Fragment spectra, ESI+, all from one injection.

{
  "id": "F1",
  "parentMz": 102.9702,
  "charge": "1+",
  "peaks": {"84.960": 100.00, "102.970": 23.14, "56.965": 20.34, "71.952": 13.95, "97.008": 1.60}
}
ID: Reads as inorganic or metal-containing ion. Elutes at 0.2 min.

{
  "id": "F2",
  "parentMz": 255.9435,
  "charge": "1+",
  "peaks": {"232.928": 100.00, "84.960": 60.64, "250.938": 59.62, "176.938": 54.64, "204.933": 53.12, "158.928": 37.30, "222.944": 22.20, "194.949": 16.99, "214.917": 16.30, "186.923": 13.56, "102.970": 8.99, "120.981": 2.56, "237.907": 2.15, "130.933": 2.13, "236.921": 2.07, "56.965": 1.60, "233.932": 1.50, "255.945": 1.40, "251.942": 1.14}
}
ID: Reads as inorganic or metal-containing ion. Elutes at 0.2 min.

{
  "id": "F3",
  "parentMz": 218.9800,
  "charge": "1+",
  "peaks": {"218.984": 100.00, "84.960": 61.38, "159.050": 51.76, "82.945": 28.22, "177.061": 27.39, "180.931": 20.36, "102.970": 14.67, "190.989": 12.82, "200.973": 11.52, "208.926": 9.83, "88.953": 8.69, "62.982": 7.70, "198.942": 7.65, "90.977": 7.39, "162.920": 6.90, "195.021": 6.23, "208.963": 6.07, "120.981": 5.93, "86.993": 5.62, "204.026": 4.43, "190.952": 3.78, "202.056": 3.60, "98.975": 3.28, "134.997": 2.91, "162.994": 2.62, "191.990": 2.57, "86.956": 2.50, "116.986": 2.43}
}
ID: Reads as inorganic or metal-containing ion. Elutes at 0.2 min.

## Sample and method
Organism or sample type: Rattus norvegicus
MS platform: Q Exactive
Preparation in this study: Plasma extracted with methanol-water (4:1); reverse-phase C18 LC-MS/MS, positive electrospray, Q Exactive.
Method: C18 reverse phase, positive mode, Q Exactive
Latitude and longitude as deposited: 40.10 N, 102.50 W
Treatment: prebiotic diet
Strain: Sprague-Dawley
Material: blood plasma
Time: day 60
Light cycle: circadian disruption
Extract: methanol-water (4:1)
Title: ONR Primary - Rat - plasma
